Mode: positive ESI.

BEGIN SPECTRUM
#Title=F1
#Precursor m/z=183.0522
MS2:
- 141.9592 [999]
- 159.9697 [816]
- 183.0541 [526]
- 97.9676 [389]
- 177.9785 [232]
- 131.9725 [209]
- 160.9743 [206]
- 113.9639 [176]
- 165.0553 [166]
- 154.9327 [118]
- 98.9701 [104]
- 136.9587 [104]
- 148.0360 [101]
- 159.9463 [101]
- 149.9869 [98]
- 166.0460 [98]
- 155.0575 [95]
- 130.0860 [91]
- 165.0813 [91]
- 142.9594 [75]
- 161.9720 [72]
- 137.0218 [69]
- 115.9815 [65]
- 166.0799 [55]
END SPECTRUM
Reads as inorganic or metal-containing ion. Confidence 0.80. Observed at 0.9 min.

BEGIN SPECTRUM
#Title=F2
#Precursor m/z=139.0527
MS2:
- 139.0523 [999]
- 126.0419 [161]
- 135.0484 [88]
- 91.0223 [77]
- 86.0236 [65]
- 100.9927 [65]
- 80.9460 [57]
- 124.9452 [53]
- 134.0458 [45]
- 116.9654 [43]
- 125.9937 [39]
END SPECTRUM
Best ion formula, uncertain: C4H12O3P+. This scan alone may not settle the call. Observed at 2.5 min.

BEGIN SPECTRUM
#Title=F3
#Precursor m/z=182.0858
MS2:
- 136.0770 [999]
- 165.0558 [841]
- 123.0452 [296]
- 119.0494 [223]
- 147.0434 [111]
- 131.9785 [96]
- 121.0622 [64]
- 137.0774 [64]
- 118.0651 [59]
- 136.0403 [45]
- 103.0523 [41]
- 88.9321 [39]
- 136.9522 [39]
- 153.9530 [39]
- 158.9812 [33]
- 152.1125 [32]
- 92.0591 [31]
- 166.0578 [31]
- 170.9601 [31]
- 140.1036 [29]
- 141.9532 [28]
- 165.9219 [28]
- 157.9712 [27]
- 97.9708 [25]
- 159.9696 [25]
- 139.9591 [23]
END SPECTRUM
No confident match or formula. Observed at 0.6 min.

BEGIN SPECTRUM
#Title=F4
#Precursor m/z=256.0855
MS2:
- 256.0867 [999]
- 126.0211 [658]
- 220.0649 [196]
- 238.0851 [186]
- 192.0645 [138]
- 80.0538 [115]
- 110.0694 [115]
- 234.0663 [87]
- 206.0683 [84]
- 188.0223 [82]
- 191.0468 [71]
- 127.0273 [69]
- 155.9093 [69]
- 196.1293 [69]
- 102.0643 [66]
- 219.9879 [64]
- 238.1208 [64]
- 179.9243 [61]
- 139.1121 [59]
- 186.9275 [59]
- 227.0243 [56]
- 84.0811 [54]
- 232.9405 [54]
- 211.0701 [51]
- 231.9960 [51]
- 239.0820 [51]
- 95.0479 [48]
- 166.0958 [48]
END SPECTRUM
Mass differences fit 2 H2O to 220.0649, C5H8 to 188.0223, C6H8O6 to 80.0538. Low-mass fragments fit 84.0811 C5H10N+. Observed at 0.6 min.

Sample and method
Organism or sample type: Homo sapiens
Acquired on: maXis
Study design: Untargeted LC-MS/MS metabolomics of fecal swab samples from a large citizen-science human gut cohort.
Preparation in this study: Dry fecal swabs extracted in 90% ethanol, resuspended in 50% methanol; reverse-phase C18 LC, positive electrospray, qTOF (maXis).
Material: feces
Extract: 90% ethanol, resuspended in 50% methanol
Clinical group: unhealthy (not otherwise specified)
Project: AmericanGut3K dataset
Keywords: Fecal
Accession: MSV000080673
